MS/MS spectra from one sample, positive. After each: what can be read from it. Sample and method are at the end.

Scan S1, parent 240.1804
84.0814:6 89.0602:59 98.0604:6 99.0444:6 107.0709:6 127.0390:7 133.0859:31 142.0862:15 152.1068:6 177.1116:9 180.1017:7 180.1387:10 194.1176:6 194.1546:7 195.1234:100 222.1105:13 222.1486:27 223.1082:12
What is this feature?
Likely formula C10H22O5 ([M+NH4]+, ion C10H26NO5+). Likely class: Organooxygen compounds. RT = 2.0 min.
Assigned peaks: 195.1234: C8H19O5+ | 177.1116: C8H17O4+ | 152.1068: C9H14NO+ | 107.0709: C4H11O3+ | 99.0444: C5H7O2+ | 89.0602: C4H9O2+
Chance of each structure for C10H22O5 [M+NH4]+: 43% 3,6,9,12-Tetraoxatetradecan-1-ol, CCOCCOCCOCCOCCO | 57% none of these

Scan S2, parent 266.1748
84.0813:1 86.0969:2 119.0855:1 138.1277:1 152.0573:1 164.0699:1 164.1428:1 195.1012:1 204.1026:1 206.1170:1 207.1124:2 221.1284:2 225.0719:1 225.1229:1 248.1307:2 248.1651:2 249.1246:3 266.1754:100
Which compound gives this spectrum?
The ion is C15H24NO3+. RT = 2.0 min.
Assigned peaks: 266.1754: precursor | 248.1651: C15H22NO2+ | 204.1026: C12H14NO2+ | 195.1012: C11H15O3+ | 164.1428: C11H18N+ | 138.1277: C9H16N+ | 119.0855: C9H11+ | 86.0969: C5H12N+ | 84.0813: C5H10N+

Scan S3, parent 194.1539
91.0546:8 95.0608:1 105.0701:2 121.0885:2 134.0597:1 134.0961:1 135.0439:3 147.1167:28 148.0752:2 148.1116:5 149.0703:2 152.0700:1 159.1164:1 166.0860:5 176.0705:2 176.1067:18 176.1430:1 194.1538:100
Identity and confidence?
Likely formula C12H19NO ([M+H]+, ion C12H20NO+). RT = 2.0 min.
Assigned peaks: 194.1538: precursor | 176.1430: C12H18N+ | 159.1164: C12H15+ | 148.1116: C10H14N+ | 147.1167: C11H15+ | 134.0961: C9H12N+ | 105.0701: C8H9+ | 91.0546: C7H7+

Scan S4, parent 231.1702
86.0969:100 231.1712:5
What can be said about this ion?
Tentatively H-Ile-Val-OH, CCC(C)C(N)C(=O)NC(C(=O)O)C(C)C or a related isomer (C11H22N2O3, [M+H]+). Likely class: Carboxylic acids and derivatives. RT = 2.0 min.
Assigned peaks: 231.1712: precursor | 86.0969: C5H12N+
Chance of each structure for C11H22N2O3 [M+H]+: 52% H-Ile-Val-OH, CCC(C)C(N)C(=O)NC(C(=O)O)C(C)C | 6% Leucylvaline, CC(C)CC(N)C(=O)NC(C(=O)O)C(C)C | 42% none of these

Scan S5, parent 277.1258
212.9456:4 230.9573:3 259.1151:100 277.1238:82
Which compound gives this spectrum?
Mass differences fit H2O to 259.1151. Formula candidates: C16H21O2S+, score 0.73. RT = 2.0 min

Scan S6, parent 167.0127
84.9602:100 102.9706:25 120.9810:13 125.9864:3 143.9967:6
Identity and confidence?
Likely inorganic or metal-containing ion. RT = 2.1 min

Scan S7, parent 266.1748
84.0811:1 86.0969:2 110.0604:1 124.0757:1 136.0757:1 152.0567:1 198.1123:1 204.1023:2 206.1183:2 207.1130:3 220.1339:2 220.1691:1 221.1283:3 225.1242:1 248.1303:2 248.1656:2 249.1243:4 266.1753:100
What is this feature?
Likely formula C15H23NO3 ([M+H]+, ion C15H24NO3+). RT = 2.1 min.
Assigned peaks: 266.1753: precursor | 248.1656: C15H22NO2+ | 220.1339: C13H18NO2+ | 206.1183: C12H16NO2+ | 204.1023: C12H14NO2+ | 198.1123: C10H16NO3+ | 136.0757: C8H10NO+ | 124.0757: C7H10NO+ | 110.0604: C6H8NO+ | 86.0969: C5H12N+ | 84.0811: C5H10N+
Chance of each structure for C15H23NO3 [M+H]+: 10% Etilefrine pivalate, CCNCC(O)c1cccc(OC(=O)C(C)(C)C)c1 | 90% none of these

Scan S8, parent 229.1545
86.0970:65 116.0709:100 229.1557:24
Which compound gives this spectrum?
Tentatively H-Ile-Pro-OH, CCC(C)C(N)C(=O)N1CCCC1C(=O)O or a related isomer (C11H20N2O3, [M+H]+). RT = 2.1 min.
Assigned peaks: 229.1557: precursor | 116.0709: C5H10NO2+ | 86.0970: C5H12N+
Chance of each structure for C11H20N2O3 [M+H]+: 18% H-Ile-Pro-OH, CCC(C)C(N)C(=O)N1CCCC1C(=O)O | 14% Leucylproline, CC(C)CC(N)C(=O)N1CCCC1C(=O)O | 68% none of these

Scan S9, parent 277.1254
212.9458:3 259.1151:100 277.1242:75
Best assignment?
Mass differences fit H2O to 259.1151. Formula candidates: C16H21O2S+, score 0.86. Top candidate: [M+H]+ of C16H20O2S. RT = 2.1 min

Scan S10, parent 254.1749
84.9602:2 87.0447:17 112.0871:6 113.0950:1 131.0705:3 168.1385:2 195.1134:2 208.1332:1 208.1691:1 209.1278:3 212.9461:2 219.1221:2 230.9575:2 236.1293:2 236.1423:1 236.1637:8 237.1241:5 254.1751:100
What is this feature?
The ion is C14H24NO3+. RT = 2.1 min

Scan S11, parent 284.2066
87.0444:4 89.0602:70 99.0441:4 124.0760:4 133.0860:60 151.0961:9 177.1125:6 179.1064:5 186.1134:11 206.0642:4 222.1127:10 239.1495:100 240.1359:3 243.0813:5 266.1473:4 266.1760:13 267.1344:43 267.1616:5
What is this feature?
Likely formula C12H26O6 ([M+NH4]+, ion C12H30NO6+). RT = 2.2 min.
Assigned peaks: 239.1495: C10H23O6+ | 186.1134: C9H16NO3+ | 151.0961: C6H15O4+ | 133.0860: C6H13O3+ | 99.0441: C5H7O2+ | 89.0602: C4H9O2+
Chance of each structure for C12H26O6 [M+NH4]+: 41% 3,6,9,12,15-Pentaoxaheptadecan-1-ol, CCOCCOCCOCCOCCOCCO | 59% none of these

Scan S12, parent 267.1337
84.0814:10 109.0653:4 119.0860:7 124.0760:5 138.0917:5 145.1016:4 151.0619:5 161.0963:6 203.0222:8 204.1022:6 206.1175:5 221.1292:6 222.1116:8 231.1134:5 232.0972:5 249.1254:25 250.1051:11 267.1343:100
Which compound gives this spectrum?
Best ion formula, uncertain: C13H19N2O4+. RT = 2.2 min.
Assigned peaks: 267.1343: precursor | 232.0972: C13H14NO3+ | 231.1134: C13H15N2O2+ | 221.1292: C12H17N2O2+ | 206.1175: C12H16NO2+ | 204.1022: C12H14NO2+ | 161.0963: C11H13O+ | 145.1016: C11H13+ | 138.0917: C8H12NO+ | 124.0760: C7H10NO+ | 119.0860: C9H11+ | 109.0653: C7H9O+ | 84.0814: C5H10N+
Chance of each structure for C13H18N2O4 [M+H]+: 8% COc1cc(OC)nc(C2CCCCC2C(=O)O)n1 | 5% CC12C(=O)N(CCCC(N)=O)C(=O)C1C1CCC2O1 | 87% none of these

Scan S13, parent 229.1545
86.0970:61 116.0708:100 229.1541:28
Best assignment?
Tentatively H-Ile-Pro-OH, CCC(C)C(N)C(=O)N1CCCC1C(=O)O or a related isomer (C11H20N2O3, [M+H]+). RT = 2.2 min.
Assigned peaks: 229.1541: precursor | 116.0708: C5H10NO2+ | 86.0970: C5H12N+
Chance of each structure for C11H20N2O3 [M+H]+: 18% H-Ile-Pro-OH, CCC(C)C(N)C(=O)N1CCCC1C(=O)O | 14% Leucylproline, CC(C)CC(N)C(=O)N1CCCC1C(=O)O | 68% none of these

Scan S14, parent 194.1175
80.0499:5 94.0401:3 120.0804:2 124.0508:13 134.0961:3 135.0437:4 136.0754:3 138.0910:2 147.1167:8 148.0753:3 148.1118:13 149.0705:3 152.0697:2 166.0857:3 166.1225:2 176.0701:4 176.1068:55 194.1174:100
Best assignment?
Likely formula C11H15NO2 ([M+H]+, ion C11H16NO2+). RT = 2.2 min.
Assigned peaks: 194.1174: precursor | 176.1068: C11H14NO+ | 166.0857: C9H12NO2+ | 148.1118: C10H14N+ | 148.0753: C9H10NO+ | 136.0754: C8H10NO+ | 135.0437: C8H7O2+ | 134.0961: C9H12N+ | 120.0804: C8H10N+ | 80.0499: C5H6N+

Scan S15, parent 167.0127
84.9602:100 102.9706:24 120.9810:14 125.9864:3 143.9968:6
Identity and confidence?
Likely inorganic or metal-containing ion. RT = 2.3 min

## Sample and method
Source given for the study: environmental samples
Mass spectrometer: Q Exactive
Preparation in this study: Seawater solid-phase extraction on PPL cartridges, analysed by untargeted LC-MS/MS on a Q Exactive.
Extract: PPL solid-phase extraction
Material: coastal sea water DOM
Project: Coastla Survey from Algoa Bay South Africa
